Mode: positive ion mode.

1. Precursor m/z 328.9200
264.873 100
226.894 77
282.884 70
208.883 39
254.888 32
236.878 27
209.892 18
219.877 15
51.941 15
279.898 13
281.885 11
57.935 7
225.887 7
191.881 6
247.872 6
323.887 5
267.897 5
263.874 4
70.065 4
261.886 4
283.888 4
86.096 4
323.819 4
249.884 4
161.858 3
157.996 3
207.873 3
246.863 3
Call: Reads as inorganic or metal-containing ion. Estimated probability 0.80. Retention 11.9 min.

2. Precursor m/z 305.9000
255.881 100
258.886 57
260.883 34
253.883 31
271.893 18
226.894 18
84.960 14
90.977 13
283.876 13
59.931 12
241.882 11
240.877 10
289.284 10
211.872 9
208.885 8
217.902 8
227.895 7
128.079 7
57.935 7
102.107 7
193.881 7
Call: Reads as inorganic or metal-containing ion. Estimated probability 0.80. Retention 11.9 min.

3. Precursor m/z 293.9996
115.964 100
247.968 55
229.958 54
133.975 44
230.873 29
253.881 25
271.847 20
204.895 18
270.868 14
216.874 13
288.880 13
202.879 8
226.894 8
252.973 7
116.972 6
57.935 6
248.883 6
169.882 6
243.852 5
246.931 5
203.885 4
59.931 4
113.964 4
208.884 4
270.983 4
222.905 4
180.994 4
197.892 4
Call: Reads as inorganic or metal-containing ion. Estimated probability 0.80. Retention 11.9 min.

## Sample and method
Organism or sample type: Mus musculus
MS platform: Q Exactive
Preparation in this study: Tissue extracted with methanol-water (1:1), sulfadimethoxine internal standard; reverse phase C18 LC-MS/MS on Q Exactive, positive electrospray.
Sample metadata: material: ileum; method: reverse phase C18, positive ESI, Q Exactive; extract: methanol-water (1:1)
Dataset: ABX 3D Mouse Plates 1-16
